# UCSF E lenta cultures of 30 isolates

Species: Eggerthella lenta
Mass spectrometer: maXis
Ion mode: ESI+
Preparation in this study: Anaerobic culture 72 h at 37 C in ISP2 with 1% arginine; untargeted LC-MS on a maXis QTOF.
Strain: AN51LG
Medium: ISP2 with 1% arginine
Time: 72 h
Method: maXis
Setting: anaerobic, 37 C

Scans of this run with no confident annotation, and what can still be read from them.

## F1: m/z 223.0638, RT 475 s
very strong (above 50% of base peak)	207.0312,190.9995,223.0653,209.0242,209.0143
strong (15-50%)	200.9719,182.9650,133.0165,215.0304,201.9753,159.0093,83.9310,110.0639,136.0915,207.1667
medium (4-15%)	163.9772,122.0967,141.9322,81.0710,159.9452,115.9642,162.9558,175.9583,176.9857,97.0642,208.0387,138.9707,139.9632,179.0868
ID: By mass alone: 122.0967 C8H12N+, 81.0710 C6H9+.

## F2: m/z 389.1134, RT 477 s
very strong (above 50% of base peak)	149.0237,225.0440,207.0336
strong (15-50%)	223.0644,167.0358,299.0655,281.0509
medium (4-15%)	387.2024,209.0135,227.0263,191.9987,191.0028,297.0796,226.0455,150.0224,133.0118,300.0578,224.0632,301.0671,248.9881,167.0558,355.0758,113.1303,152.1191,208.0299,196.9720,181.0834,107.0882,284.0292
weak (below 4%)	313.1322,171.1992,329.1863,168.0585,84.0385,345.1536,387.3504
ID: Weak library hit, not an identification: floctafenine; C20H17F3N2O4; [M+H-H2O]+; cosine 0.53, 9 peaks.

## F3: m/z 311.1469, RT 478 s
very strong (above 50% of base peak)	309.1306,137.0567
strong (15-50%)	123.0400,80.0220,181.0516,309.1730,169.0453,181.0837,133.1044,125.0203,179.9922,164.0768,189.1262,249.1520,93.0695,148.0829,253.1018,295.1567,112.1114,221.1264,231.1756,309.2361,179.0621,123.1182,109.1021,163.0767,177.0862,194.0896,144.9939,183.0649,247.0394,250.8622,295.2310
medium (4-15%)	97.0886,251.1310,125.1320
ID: Tentative composition C14H24NaO6+. This scan alone may not settle the call. Some main peaks are unassigned, so the spectrum may be mixed.

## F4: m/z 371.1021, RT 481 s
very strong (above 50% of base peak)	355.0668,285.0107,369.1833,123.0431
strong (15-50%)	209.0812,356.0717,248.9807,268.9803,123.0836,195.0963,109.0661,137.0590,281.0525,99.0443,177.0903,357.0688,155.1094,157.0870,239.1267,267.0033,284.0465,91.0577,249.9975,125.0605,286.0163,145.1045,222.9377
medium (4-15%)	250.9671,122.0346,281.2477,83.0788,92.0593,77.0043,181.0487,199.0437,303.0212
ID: By mass alone: 157.0870 C8H13O3+, 125.0605 C7H9O2+, 122.0346 C5H4N3O+.

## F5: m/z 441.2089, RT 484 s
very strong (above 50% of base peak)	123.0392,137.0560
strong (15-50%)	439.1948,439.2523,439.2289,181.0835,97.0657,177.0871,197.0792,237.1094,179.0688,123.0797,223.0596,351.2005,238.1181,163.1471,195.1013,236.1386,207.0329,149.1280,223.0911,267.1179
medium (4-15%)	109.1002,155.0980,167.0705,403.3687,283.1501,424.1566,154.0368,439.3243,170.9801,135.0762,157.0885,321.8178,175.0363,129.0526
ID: By mass alone: 149.1280 C6H17N2O2+, 97.0657 C6H9O+.

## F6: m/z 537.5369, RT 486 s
very strong (above 50% of base peak)	282.2802 [C18H36NO+],299.3055 [C18H39N2O+]
strong (15-50%)	281.2957 [C18H37N2+],537.5404 [C34H69N2O2+ precursor]
medium (4-15%)	283.2835,300.3098,123.0400,535.3309,223.0633,251.1311
weak (below 4%)	355.0694,307.1564,535.2692,99.0431,121.0627,225.0426,163.0735,265.1059,95.0865,139.0732,180.0716,371.1055,519.5298,137.1342,277.1778
ID: [M+H]+ of C34H68N2O2; a weak lead is N-[2-(hexadecanoylamino)ethyl]hexadecanamide, CCCCCCCCCCCCCCCC(=O)NCCNC(=O)CCCCCCCCCCCCCCC or something close to it. Estimated probability 0.65.
Possible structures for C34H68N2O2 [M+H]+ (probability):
  65% N-[2-(hexadecanoylamino)ethyl]hexadecanamide, CCCCCCCCCCCCCCCC(=O)NCCNC(=O)CCCCCCCCCCCCCCC
  35% none of these

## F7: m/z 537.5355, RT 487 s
very strong (above 50% of base peak)	282.2792 [C18H36NO+]
strong (15-50%)	299.3066 [C18H39N2O+],281.2952 [C18H37N2+],537.5378 [C34H69N2O2+ precursor],283.2854
medium (4-15%)	300.3104
weak (below 4%)	355.0698,299.0688,123.0413,535.2650,284.2856
ID: [M+H]+ of C34H68N2O2; a weak lead is N-[2-(hexadecanoylamino)ethyl]hexadecanamide, CCCCCCCCCCCCCCCC(=O)NCCNC(=O)CCCCCCCCCCCCCCC or something close to it. Estimated probability 0.66.
Possible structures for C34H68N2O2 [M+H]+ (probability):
  66% N-[2-(hexadecanoylamino)ethyl]hexadecanamide, CCCCCCCCCCCCCCCC(=O)NCCNC(=O)CCCCCCCCCCCCCCC
  34% none of these

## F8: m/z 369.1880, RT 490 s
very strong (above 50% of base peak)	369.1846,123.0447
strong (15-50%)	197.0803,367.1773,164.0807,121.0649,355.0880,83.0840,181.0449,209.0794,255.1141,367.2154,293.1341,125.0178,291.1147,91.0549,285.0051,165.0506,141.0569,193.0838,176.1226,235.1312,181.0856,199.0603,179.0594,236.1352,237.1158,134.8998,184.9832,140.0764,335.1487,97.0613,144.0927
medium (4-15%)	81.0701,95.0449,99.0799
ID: By mass alone: 123.0447 C7H7O2+, 91.0549 C7H7+, 81.0701 C6H9+.

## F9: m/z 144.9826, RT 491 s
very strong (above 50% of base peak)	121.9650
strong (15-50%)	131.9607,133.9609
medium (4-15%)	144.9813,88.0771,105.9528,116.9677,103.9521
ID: Reads as inorganic or metal-containing ion. Estimated probability 0.80.

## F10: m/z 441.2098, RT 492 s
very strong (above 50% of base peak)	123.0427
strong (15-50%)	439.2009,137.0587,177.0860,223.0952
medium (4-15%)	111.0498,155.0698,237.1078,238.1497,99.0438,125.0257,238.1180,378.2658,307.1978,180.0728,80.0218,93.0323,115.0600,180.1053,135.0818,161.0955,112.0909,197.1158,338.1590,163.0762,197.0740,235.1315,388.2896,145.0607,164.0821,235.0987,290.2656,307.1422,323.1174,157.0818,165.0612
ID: By mass alone: 145.0607 C5H9N2O3+.

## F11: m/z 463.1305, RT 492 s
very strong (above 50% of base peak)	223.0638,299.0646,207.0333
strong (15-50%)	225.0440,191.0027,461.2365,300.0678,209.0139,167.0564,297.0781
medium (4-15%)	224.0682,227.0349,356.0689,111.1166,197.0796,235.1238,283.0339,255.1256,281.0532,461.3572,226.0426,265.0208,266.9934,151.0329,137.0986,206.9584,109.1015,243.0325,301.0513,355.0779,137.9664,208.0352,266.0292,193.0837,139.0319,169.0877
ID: By mass alone: 111.1166 C8H15+, 109.1015 C8H13+. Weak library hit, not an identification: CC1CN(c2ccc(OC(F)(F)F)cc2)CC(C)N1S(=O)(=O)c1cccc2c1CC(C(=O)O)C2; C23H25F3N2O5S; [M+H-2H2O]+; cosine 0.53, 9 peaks.

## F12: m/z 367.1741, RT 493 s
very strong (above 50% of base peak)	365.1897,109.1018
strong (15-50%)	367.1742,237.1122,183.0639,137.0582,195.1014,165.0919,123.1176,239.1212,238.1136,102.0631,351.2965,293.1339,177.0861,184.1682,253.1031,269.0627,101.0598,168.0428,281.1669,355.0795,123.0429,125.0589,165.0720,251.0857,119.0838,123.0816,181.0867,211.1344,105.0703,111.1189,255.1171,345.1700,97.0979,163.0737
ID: Tentative composition C19H27O7+. The call may need more than this one scan.

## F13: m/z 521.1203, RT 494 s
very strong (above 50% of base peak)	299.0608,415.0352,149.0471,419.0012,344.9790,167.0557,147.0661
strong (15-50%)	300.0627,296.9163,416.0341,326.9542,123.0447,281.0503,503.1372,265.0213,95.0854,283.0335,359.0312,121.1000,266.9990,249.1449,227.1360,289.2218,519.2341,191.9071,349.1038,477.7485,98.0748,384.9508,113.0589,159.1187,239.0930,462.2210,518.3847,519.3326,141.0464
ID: By mass alone: 123.0447 C7H7O2+, 95.0854 C7H11+.

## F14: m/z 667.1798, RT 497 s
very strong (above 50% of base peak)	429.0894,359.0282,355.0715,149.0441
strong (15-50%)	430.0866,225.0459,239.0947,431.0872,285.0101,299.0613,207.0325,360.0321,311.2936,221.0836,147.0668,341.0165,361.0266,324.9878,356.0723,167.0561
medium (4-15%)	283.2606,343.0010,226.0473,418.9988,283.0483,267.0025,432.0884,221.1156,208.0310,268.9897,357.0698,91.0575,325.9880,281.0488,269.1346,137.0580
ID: Reads as siloxane background ion. Estimated probability 0.95.

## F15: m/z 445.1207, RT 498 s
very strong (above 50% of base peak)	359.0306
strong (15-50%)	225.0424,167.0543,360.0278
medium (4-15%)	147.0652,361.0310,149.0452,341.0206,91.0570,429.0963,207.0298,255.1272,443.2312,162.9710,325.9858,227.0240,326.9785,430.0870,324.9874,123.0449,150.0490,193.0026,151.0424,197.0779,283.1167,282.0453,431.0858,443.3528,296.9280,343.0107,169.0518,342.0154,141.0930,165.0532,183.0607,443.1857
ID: Reads as siloxane background ion. Estimated probability 0.95.

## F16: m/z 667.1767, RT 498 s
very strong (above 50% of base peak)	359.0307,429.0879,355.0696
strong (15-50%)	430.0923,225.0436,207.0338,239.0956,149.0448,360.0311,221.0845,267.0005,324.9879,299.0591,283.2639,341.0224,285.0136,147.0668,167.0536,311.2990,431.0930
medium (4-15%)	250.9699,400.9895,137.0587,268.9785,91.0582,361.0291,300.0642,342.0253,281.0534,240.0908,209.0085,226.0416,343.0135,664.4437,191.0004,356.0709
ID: Reads as siloxane background ion. Estimated probability 0.95.
